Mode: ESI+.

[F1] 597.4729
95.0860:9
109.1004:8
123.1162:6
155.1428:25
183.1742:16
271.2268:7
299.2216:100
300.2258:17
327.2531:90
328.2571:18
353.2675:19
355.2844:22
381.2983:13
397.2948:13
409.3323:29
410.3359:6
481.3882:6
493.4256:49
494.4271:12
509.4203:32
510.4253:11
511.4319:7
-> Best ion formula, uncertain: C35H65O7+. Elutes at 645 s.
Assigned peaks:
- m/z 95.0860 C7H11+
- m/z 109.1004 C8H13+
- m/z 123.1162 C9H15+
- m/z 155.1428 C10H19O+
- m/z 183.1742 C12H23O+
- m/z 271.2268 C16H31O3+
- m/z 299.2216 C17H31O4+
- m/z 327.2531 C19H35O4+
- m/z 353.2675 C21H37O4+
- m/z 355.2844 C21H39O4+
- m/z 381.2983 C23H41O4+
- m/z 397.2948 C23H41O5+
- m/z 481.3882 C29H53O5+
- m/z 493.4256 C31H57O4+
- m/z 509.4203 C31H57O5+

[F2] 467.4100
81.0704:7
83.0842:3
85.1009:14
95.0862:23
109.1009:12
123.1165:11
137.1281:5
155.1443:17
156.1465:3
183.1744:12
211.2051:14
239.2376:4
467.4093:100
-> Best ion formula, uncertain: C29H55O4+. Elutes at 654 s.
Assigned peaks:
- m/z 81.0704 C6H9+
- m/z 85.1009 C6H13+
- m/z 95.0862 C7H11+
- m/z 109.1009 C8H13+
- m/z 123.1165 C9H15+
- m/z 183.1744 C12H23O+
- m/z 211.2051 C14H27O+
- m/z 467.4093 precursor

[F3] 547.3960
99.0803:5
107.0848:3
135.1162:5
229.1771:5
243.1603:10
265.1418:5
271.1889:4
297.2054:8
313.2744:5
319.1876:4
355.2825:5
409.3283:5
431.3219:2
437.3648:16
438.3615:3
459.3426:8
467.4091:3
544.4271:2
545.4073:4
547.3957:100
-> The ion is C31H56NaO6+. Elutes at 655 s.

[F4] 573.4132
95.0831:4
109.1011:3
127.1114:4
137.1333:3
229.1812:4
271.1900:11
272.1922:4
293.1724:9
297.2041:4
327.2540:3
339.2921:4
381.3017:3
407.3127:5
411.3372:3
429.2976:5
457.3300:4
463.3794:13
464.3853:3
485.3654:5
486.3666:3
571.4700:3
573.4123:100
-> The ion is C33H58NaO6+. Elutes at 657 s.

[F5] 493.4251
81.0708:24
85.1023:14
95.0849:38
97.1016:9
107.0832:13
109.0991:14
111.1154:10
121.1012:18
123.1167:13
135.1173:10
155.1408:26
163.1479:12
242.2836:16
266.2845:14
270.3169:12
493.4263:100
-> Best ion formula, uncertain: C31H57O4+. Elutes at 658 s.

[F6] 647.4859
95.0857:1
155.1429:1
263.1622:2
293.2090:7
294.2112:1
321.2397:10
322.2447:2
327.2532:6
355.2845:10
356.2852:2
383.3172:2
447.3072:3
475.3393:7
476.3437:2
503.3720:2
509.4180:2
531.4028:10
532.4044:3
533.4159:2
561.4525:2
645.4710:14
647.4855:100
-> Best ion formula, uncertain: C37H68NaO7+. A better scan would help confirm this. Elutes at 664 s.
Assigned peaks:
- m/z 95.0857 C7H11+
- m/z 155.1429 C10H19O+
- m/z 263.1622 C14H24NaO3+
- m/z 293.2090 C16H30NaO3+
- m/z 321.2397 C18H34NaO3+
- m/z 327.2532 C19H35O4+
- m/z 355.2845 C21H39O4+
- m/z 447.3072 C25H44NaO5+
- m/z 475.3393 C27H48NaO5+
- m/z 531.4028 C31H56NaO5+
- m/z 533.4159 C31H58NaO5+
- m/z 647.4855 precursor

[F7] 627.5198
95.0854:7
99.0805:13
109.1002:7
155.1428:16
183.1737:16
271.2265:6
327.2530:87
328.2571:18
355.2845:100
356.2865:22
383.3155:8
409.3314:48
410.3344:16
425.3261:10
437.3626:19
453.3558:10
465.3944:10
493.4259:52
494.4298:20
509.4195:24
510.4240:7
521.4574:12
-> Candidate ion formulas, none certain: C37H71O7+, score 0.85. The first would be C37H70O7 as [M+H]+. Assuming C37H71O7+: peaks explained: 521.4574 C33H61O4+, 509.4195 C31H57O5+, 493.4259 C31H57O4+, 465.3944 C29H53O4+, 453.3558 C27H49O5+, 437.3626 C27H49O4+, 425.3261 C25H45O5+, 409.3314 C25H45O4+, 383.3155 C23H43O4+, 355.2845 C21H39O4+, 327.2530 C19H35O4+, 271.2265 C16H31O3+, 183.1737 C12H23O+, 155.1428 C10H19O+, 109.1002 C8H13+, 99.0805 C6H11O+, 95.0854 C7H11+. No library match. Elutes at 665 s.

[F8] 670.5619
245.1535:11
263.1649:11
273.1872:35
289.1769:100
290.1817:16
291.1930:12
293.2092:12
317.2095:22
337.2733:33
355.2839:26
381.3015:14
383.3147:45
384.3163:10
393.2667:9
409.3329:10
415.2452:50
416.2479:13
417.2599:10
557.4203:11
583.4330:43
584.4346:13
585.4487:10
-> Best ion formula, uncertain: C39H76NO7+. Some main peaks are unassigned, so the spectrum may be mixed. Elutes at 666 s.

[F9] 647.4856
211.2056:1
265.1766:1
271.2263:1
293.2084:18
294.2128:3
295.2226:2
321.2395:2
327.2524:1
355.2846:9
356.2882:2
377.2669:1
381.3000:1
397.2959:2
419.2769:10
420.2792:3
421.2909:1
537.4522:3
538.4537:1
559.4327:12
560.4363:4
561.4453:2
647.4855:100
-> Best ion formula, uncertain: C37H68NaO7+. Elutes at 669 s.
Assigned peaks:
- m/z 211.2056 C14H27O+
- m/z 265.1766 C14H26NaO3+
- m/z 271.2263 C16H31O3+
- m/z 293.2084 C16H30NaO3+
- m/z 321.2395 C18H34NaO3+
- m/z 327.2524 C19H35O4+
- m/z 355.2846 C21H39O4+
- m/z 381.3000 C23H41O4+
- m/z 419.2769 C23H40NaO5+
- m/z 421.2909 C23H42NaO5+
- m/z 537.4522 C33H61O5+
- m/z 647.4855 precursor

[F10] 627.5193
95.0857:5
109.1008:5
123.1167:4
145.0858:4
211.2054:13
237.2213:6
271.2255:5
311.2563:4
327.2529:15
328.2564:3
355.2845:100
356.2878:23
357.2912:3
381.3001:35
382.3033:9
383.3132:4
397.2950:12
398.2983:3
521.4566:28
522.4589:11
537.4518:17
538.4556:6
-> Fragments with one fitting formula: 109.1008 C8H13+, 95.0857 C7H11+. Formula: undetermined. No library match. Elutes at 669 s.

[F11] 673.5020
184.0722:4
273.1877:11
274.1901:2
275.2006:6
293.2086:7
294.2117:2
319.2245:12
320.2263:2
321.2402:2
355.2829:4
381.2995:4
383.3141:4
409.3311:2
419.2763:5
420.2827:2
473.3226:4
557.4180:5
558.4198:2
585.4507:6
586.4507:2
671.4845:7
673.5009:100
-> Best ion formula, uncertain: C39H70NaO7+. Elutes at 671 s.
Assigned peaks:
- m/z 184.0722 C9H12O4+•
- m/z 275.2006 C18H27O2+
- m/z 293.2086 C16H30NaO3+
- m/z 319.2245 C18H32NaO3+
- m/z 321.2402 C18H34NaO3+
- m/z 355.2829 C21H39O4+
- m/z 381.2995 C23H41O4+
- m/z 383.3141 C23H43O4+
- m/z 409.3311 C25H45O4+
- m/z 419.2763 C23H40NaO5+
- m/z 473.3226 C27H46NaO5+
- m/z 557.4180 C33H58NaO5+
- m/z 585.4507 C37H61O5+
- m/z 673.5009 precursor

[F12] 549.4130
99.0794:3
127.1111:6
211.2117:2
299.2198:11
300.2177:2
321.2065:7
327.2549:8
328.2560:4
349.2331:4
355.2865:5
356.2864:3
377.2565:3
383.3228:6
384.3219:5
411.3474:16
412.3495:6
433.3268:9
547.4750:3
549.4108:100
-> Best ion formula, uncertain: C31H58NaO6+. Elutes at 672 s.
Assigned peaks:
- m/z 99.0794 C6H11O+
- m/z 127.1111 C8H15O+
- m/z 299.2198 C15H32NaO4+
- m/z 349.2331 C19H34NaO4+
- m/z 411.3474 C25H47O4+
- m/z 433.3268 C25H46NaO4+
- m/z 549.4108 precursor

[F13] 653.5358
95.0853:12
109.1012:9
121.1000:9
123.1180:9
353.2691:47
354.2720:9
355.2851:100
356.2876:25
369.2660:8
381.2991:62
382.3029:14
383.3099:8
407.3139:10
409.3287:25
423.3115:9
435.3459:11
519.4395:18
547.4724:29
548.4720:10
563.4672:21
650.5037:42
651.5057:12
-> Fragments with one fitting formula: 109.1012 C8H13+, 95.0853 C7H11+. Formula: undetermined. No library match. Elutes at 673 s.

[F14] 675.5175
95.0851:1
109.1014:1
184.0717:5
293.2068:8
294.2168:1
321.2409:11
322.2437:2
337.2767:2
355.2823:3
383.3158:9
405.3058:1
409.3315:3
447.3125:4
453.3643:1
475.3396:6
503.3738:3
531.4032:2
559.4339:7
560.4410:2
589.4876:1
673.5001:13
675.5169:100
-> Fragments with one fitting formula: 109.1014 C8H13+, 95.0851 C7H11+. Formula: undetermined. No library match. Elutes at 691 s.

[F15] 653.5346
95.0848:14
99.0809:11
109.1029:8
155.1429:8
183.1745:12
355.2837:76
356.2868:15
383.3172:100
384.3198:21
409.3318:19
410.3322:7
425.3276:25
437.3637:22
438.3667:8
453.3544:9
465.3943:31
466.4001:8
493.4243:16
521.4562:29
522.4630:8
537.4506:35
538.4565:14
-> Best ion formula, uncertain: C39H73O7+. Elutes at 692 s.
Assigned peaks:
- m/z 95.0848 C7H11+
- m/z 99.0809 C6H11O+
- m/z 155.1429 C10H19O+
- m/z 183.1745 C12H23O+
- m/z 355.2837 C21H39O4+
- m/z 409.3318 C25H45O4+
- m/z 465.3943 C29H53O4+
- m/z 493.4243 C31H57O4+
- m/z 521.4562 C33H61O4+
- m/z 537.4506 C33H61O5+

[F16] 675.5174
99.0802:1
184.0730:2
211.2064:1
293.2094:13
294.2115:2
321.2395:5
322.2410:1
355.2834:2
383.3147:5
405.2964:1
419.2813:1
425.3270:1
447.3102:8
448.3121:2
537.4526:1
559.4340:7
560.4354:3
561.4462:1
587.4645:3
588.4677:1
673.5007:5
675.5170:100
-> The ion is C39H72NaO7+. Elutes at 693 s.

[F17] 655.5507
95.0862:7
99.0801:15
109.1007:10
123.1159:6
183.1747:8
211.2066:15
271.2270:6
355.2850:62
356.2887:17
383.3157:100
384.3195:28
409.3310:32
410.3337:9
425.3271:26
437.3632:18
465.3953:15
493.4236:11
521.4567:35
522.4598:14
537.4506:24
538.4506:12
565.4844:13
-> Best ion formula, uncertain: C39H75O7+. Elutes at 693 s.
Assigned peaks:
- m/z 95.0862 C7H11+
- m/z 99.0801 C6H11O+
- m/z 109.1007 C8H13+
- m/z 123.1159 C9H15+
- m/z 183.1747 C12H23O+
- m/z 271.2270 C16H31O3+
- m/z 383.3157 C23H43O4+
- m/z 409.3310 C25H45O4+
- m/z 437.3632 C27H49O4+
- m/z 493.4236 C31H57O4+
- m/z 521.4567 C33H61O4+
- m/z 537.4506 C33H61O5+

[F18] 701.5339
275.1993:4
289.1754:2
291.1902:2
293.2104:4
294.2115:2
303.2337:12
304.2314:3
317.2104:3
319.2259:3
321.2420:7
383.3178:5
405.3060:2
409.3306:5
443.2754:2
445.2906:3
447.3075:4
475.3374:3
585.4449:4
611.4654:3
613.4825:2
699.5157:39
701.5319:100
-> Best ion formula, uncertain: C41H74NaO7+. A better scan would help confirm this. Elutes at 693 s.

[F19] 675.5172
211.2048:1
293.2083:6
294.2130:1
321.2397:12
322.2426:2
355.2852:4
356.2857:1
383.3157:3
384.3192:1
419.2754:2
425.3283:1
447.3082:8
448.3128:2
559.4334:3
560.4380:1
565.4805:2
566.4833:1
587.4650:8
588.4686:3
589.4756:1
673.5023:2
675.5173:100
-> Best ion formula, uncertain: C39H72NaO7+. Elutes at 694 s.
Assigned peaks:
- m/z 211.2048 C14H27O+
- m/z 293.2083 C16H30NaO3+
- m/z 321.2397 C18H34NaO3+
- m/z 383.3157 C23H43O4+
- m/z 419.2754 C23H40NaO5+
- m/z 447.3082 C25H44NaO5+
- m/z 559.4334 C33H60NaO5+
- m/z 675.5173 precursor

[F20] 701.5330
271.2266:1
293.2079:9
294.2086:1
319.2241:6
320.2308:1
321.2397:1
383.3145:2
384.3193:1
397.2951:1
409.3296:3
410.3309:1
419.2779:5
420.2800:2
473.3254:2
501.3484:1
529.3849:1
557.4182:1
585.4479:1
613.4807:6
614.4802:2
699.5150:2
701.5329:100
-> Best ion formula, uncertain: C41H74NaO7+. Elutes at 698 s.
Assigned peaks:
- m/z 271.2266 C16H31O3+
- m/z 293.2079 C16H30NaO3+
- m/z 319.2241 C18H32NaO3+
- m/z 321.2397 C18H34NaO3+
- m/z 383.3145 C23H43O4+
- m/z 397.2951 C23H41O5+
- m/z 409.3296 C25H45O4+
- m/z 419.2779 C25H39O5+
- m/z 529.3849 C31H54NaO5+
- m/z 557.4182 C33H58NaO5+
- m/z 585.4479 C35H62NaO5+
- m/z 701.5329 precursor

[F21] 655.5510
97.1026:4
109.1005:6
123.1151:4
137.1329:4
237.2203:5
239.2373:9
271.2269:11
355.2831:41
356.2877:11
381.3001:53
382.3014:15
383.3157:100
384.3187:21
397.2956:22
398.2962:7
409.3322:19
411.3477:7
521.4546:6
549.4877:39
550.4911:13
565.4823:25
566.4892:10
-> Best ion formula, uncertain: C39H75O7+. Elutes at 698 s.
Assigned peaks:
- m/z 109.1005 C8H13+
- m/z 137.1329 C10H17+
- m/z 237.2203 C16H29O+
- m/z 239.2373 C16H31O+
- m/z 271.2269 C16H31O3+
- m/z 355.2831 C21H39O4+
- m/z 381.3001 C23H41O4+
- m/z 383.3157 C23H43O4+
- m/z 521.4546 C33H61O4+
- m/z 549.4877 C35H65O4+
- m/z 565.4823 C35H65O5+

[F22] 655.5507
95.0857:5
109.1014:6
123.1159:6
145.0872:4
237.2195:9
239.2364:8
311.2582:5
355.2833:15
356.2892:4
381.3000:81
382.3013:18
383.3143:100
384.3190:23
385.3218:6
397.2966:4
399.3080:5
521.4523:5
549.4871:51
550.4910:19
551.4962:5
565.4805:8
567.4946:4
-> Best ion formula, uncertain: C39H75O7+. Elutes at 700 s.
Assigned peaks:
- m/z 95.0857 C7H11+
- m/z 109.1014 C8H13+
- m/z 123.1159 C9H15+
- m/z 239.2364 C16H31O+
- m/z 311.2582 C19H35O3+
- m/z 355.2833 C21H39O4+
- m/z 381.3000 C23H41O4+
- m/z 383.3143 C23H43O4+
- m/z 549.4871 C35H65O4+
- m/z 565.4805 C35H65O5+

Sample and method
Source given for the study: food metagenome
MS platform: maXis
Sample: method: C18 reverse phase UHPLC, ESI positive, Bruker maXis impact HD; food category: beverage_nonalcoholic; extract: ethanol-water (9:1); material: beverage; setting: liquid
Data set: GFOP - Food - Beverage - Data set 1
Keywords: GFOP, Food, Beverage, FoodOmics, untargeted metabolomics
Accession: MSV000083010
